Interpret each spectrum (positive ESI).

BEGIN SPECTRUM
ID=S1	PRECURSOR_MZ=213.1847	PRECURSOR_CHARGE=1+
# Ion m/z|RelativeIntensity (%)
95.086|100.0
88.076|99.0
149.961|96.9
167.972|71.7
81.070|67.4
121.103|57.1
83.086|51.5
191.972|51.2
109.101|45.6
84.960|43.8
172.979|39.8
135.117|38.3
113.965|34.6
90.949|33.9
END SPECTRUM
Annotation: Likely formula C13H24O2 ([M+H]+, ion C13H25O2+). Much of the strong signal is not assigned to this ion. RT 40 s.

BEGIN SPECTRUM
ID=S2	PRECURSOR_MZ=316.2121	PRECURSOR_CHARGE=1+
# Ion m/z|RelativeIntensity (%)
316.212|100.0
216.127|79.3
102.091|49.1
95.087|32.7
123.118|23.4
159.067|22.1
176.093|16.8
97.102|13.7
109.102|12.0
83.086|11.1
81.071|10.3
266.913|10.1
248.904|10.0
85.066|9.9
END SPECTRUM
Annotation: Likely formula C16H29NO5 ([M+H]+, ion C16H30NO5+). Confidence 0.75. RT 42 s.
Possible structures for C16H29NO5 [M+H]+ (probability): COC(=O)CCC(=O)OCCN1C(C)(C)CC(O)CC1(C)C, p=0.41; not listed, p=0.59
Assigned peaks: 81.071 = C6H9+; 83.086 = C6H11+; 85.066 = C5H9O+; 95.087 = C7H11+; 97.102 = C7H13+; 102.091 = C5H12NO+; 109.102 = C8H13+; 159.067 = C10H9NO+•; 316.212 = C16H30NO5+ precursor

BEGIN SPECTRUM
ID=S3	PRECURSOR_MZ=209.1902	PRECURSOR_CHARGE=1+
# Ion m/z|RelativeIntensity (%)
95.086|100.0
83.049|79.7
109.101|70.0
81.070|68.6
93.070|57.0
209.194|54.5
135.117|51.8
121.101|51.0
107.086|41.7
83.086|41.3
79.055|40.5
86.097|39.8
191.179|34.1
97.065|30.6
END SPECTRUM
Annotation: Precursor loses H2O to 191.179. Small ions: 109.101 C8H13+, 107.086 C8H11+, 95.086 C7H11+, 93.070 C7H9+, 83.086 C6H11+, 81.070 C6H9+, 79.055 C6H7+. RT 43 s.

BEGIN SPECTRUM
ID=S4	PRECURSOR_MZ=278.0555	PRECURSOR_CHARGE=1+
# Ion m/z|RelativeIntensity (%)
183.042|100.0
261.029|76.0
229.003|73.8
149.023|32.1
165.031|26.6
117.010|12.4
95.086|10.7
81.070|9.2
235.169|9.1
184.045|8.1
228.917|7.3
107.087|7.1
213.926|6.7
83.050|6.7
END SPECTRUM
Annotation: Precursor loses NH3 to 261.029. Small ions: 83.050 C5H7O+. Tentative formulas, best first: C6H18NO7P2+, score 0.49; C11H14NNaO4P+, score 0.32. RT 43 s.

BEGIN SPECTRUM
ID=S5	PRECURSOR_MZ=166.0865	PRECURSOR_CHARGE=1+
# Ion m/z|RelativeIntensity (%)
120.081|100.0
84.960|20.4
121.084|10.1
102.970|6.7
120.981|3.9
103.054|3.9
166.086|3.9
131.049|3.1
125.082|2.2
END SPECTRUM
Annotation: Likely Phenylalanine, NC(Cc1ccccc1)C(=O)O (C9H11NO2, [M+H]+). Confidence 0.83. RT 51 s.
Possible structures for C9H11NO2 [M+H]+ (probability): Phenylalanine, NC(Cc1ccccc1)C(=O)O, p=0.83; not listed, p=0.17
Assigned peaks: 120.081 = C8H10N+ phenylalanine immonium; 166.086 = C9H12NO2+ precursor

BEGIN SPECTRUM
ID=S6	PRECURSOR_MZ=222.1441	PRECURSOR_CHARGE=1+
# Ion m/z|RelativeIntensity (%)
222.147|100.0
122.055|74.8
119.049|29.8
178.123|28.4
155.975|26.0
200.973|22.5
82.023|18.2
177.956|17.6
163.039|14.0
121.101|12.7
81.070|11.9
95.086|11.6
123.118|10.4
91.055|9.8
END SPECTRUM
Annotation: Unassigned. RT 63 s.

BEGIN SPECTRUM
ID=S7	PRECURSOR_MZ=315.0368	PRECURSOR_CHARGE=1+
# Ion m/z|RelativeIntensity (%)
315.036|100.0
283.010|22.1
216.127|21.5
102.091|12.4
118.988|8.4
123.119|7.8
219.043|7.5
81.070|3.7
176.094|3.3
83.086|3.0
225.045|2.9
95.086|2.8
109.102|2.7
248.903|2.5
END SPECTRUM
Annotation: Precursor loses CH4O to 283.010. Small ions: 109.102 C8H13+, 95.086 C7H11+, 83.086 C6H11+, 81.070 C6H9+. RT 70 s.

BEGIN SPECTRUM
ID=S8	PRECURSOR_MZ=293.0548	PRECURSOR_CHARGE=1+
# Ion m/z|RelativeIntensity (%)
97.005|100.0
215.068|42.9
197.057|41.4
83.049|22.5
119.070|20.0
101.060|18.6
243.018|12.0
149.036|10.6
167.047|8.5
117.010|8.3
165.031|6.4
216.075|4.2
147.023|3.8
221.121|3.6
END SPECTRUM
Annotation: Small ions: 119.070 C5H11O3+. Tentative formulas, best first: C7H19O8P2+, score 0.19. RT 79 s.

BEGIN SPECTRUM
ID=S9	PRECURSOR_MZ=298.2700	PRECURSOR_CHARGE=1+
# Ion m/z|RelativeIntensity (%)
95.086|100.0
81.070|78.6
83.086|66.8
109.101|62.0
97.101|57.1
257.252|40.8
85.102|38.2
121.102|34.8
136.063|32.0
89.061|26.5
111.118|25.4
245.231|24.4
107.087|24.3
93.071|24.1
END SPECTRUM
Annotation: Small ions: 97.101 C7H13+, 95.086 C7H11+, 89.061 C4H9O2+, 85.102 C6H13+, 83.086 C6H11+, 81.070 C6H9+. Possible markers: 89.061 (polyethylene glycol unit). RT 80 s.

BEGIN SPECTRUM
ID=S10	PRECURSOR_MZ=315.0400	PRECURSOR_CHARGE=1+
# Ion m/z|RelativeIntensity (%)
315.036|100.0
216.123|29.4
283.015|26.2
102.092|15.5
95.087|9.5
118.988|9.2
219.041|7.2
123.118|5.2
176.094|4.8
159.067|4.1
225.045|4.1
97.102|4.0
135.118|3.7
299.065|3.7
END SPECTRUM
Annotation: Precursor loses CH4O to 283.015. Small ions: 102.092 C5H12NO+, 97.102 C7H13+. RT 83 s.

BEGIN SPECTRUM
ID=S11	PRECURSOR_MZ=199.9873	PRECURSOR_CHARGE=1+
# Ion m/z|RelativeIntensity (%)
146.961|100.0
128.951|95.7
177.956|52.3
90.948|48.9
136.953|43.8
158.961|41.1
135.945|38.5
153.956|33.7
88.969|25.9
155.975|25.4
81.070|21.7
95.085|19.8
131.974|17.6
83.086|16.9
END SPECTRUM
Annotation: Reads as inorganic or metal-containing ion. Confidence 0.80. RT 83 s.

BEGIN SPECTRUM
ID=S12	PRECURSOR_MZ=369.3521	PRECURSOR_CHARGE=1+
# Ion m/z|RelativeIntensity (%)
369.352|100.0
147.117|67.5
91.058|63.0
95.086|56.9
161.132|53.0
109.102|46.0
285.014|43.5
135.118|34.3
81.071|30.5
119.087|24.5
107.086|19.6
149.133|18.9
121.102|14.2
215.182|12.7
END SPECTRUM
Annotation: Composition C27H45+; not identified further. A better scan would help confirm this. RT 84 s.

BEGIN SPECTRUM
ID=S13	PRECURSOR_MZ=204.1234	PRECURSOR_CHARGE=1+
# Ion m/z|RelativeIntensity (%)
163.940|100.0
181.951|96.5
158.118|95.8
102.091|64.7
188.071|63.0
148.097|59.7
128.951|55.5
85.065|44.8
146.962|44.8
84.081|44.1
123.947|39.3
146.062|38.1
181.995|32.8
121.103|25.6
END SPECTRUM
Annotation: Composition C9H18NO4+; not identified further. Much of the strong signal is not assigned to this ion. RT 89 s.

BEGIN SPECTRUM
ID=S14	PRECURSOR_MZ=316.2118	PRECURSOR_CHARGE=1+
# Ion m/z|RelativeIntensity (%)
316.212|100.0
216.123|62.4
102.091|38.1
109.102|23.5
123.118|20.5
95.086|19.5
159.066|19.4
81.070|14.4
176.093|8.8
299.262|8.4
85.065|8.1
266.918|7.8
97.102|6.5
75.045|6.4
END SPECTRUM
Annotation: Likely formula C16H29NO5 ([M+H]+, ion C16H30NO5+). Confidence 0.75. RT 92 s.
Possible structures for C16H29NO5 [M+H]+ (probability): COC(=O)CCC(=O)OCCN1C(C)(C)CC(O)CC1(C)C, p=0.41; not listed, p=0.59
Assigned peaks: 75.045 = C3H7O2+; 81.070 = C6H9+; 85.065 = C5H9O+; 95.086 = C7H11+; 97.102 = C7H13+; 102.091 = C5H12NO+; 159.066 = C7H11O4+; 216.123 = C10H18NO4+; 316.212 = C16H30NO5+ precursor

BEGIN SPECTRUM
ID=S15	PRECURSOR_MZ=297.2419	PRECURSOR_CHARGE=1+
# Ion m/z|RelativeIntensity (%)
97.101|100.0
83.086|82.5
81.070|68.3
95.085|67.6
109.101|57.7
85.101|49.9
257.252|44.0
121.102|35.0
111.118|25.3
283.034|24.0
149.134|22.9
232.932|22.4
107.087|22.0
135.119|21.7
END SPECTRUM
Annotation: Composition C18H33O3+; not identified further. A better scan would help confirm this. Confidence 0.96. RT 95 s.
Assigned peaks: 81.070 = C6H9+; 83.086 = C6H11+; 85.101 = C6H13+; 95.085 = C7H11+; 97.101 = C7H13+; 109.101 = C8H13+

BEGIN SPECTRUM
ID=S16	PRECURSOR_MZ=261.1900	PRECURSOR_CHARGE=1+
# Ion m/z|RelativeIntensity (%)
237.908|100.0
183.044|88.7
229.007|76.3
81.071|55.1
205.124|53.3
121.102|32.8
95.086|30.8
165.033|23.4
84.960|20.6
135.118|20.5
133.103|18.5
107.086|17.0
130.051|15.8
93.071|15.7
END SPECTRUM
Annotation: No confident match or formula. RT 101 s.

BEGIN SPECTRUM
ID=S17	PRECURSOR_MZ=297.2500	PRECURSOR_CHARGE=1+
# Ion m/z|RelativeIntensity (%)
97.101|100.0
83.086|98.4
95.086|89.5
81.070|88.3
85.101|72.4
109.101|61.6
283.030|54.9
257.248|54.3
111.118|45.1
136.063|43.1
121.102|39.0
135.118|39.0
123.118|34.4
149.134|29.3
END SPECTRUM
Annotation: Small ions: 97.101 C7H13+, 95.086 C7H11+, 85.101 C6H13+, 83.086 C6H11+, 81.070 C6H9+. RT 102 s.

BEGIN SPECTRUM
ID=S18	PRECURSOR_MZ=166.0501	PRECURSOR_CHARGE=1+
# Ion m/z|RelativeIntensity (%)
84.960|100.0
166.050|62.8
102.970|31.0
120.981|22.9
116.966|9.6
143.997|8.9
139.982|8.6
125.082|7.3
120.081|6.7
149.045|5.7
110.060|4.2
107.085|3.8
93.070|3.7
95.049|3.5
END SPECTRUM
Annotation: Ion formula probably C8H8NO3+. The call may need more than this one scan. Much of the strong signal is not assigned to this ion. RT 102 s.

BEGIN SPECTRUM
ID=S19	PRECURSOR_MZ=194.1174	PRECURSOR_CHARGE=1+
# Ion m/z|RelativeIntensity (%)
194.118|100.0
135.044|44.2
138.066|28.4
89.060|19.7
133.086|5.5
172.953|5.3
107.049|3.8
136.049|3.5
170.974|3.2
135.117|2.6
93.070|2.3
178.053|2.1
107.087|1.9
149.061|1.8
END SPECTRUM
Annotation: Composition C11H16NO2+; not identified further. A better scan would help confirm this. Confidence 0.97. RT 103 s.
Assigned peaks: 93.070 = C7H9+; 107.049 = C7H7O+ (C4H9NO lost); 135.044 = C8H7O2+ (C3H9N lost); 194.118 = C11H16NO2+ precursor

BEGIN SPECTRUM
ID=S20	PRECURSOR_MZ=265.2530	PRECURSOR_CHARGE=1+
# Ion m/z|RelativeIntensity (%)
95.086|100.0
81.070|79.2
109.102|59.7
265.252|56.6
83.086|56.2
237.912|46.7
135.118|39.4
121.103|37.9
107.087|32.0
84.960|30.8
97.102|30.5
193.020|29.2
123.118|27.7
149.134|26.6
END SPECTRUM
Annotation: Composition C18H33O+; not identified further. A better scan would help confirm this. RT 112 s.

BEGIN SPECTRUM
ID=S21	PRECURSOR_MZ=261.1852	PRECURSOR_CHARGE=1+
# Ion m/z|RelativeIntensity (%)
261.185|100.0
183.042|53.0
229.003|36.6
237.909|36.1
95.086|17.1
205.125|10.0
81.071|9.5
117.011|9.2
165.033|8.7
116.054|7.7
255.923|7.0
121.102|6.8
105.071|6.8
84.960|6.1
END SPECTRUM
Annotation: Small ions: 95.086 C7H11+, 81.071 C6H9+. RT 115 s.

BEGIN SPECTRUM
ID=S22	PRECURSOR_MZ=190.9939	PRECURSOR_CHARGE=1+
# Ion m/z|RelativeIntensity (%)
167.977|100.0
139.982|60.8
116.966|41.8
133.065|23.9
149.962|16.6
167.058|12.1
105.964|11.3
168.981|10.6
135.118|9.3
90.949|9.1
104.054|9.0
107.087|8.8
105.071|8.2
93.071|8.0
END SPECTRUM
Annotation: Reads as inorganic or metal-containing ion. Confidence 0.80. RT 118 s.

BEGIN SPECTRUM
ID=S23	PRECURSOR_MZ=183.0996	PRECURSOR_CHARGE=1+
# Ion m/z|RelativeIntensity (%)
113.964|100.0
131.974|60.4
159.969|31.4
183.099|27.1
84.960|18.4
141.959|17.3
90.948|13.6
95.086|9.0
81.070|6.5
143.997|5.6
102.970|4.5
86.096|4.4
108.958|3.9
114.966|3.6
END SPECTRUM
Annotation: Reads as inorganic or metal-containing ion. A better scan would help confirm this. Confidence 0.78. RT 118 s.

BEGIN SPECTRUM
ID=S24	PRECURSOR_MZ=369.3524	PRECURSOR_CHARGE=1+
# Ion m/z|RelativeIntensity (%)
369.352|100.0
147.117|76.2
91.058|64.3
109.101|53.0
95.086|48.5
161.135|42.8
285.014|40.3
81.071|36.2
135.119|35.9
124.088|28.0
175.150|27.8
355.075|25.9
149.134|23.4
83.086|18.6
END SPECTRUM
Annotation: Composition C27H45+; not identified further. A better scan would help confirm this. RT 119 s.

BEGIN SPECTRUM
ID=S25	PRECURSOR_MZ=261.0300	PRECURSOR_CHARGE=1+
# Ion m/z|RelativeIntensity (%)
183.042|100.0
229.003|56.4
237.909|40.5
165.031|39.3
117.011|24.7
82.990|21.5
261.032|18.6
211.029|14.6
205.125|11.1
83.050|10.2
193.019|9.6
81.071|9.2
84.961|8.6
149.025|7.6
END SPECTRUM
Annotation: Reads as metal adduct ion. Confidence 0.72. RT 122 s.

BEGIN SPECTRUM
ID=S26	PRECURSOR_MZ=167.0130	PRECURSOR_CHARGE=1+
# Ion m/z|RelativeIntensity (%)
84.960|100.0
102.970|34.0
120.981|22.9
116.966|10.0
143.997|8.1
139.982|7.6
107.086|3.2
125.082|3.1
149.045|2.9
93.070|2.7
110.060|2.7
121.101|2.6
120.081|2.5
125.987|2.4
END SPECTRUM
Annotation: Reads as inorganic or metal-containing ion. Confidence 0.80. RT 124 s.

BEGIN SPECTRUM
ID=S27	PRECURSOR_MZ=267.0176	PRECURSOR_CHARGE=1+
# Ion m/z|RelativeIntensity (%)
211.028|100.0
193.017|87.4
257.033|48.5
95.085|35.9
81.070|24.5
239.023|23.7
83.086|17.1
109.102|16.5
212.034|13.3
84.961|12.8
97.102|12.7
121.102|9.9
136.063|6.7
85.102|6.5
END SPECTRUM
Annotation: Precursor loses CO to 239.023, C2H2O3 to 193.017. Small ions: 83.086 C6H11+, 81.070 C6H9+. RT 124 s.

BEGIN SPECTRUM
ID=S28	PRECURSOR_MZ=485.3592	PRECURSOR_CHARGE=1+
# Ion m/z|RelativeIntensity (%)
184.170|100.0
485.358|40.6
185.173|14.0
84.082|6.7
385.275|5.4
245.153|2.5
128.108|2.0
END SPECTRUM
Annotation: Ion formula probably C26H49N2O6+. Confidence 0.50. RT 130 s.
Possible structures for C26H48N2O6 [M+H]+ (probability): CC1(C)CC(O)CC(C)(C)N1CCOC(=O)CCC(=O)OCCN1C(C)(C)CC(O)CC1(C)C (in silico), p=0.16; not listed, p=0.84
Assigned peaks: 84.082 = C5H10N+; 184.170 = C11H22NO+; 385.275 = C25H37O3+; 485.358 = C26H49N2O6+ precursor

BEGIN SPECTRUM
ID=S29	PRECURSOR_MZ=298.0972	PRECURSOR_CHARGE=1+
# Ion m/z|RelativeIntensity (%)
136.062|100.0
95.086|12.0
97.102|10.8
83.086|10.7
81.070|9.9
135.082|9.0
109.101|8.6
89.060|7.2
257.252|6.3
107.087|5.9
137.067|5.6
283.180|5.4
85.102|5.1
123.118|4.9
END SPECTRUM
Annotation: Likely formula C11H15N5O3S ([M+H]+, ion C11H16N5O3S+). Likely class: 5'-deoxyribonucleosides. Confidence 0.81. RT 133 s.
Possible structures for C11H15N5O3S [M+H]+ (probability): 5'-methylthioadenosine, CSCC1OC(n2cnc3c(N)ncnc32)C(O)C1O, p=0.26; CSC1C(O)C(CO)OC1n1cnc2c(N)ncnc21, p=0.10; CC(O)C1OC(n2cnc3c(N)ncnc32)C(S)C1O, p=0.04; not listed, p=0.60
Assigned peaks: 81.070 = C6H9+; 83.086 = C6H11+; 85.102 = C6H13+; 95.086 = C7H11+; 109.101 = C8H13+; 136.062 = C5H6N5+

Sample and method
Listed for the study as a whole: Homo sapiens, Propionibacterium acnes
Mass spectrometer: Q Exactive
Study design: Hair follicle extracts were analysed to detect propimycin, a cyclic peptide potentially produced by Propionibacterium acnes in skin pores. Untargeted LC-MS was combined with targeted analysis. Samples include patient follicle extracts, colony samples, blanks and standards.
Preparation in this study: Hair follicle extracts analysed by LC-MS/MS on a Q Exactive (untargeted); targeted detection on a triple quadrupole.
Data set: hair follicles propimycin detection
Repository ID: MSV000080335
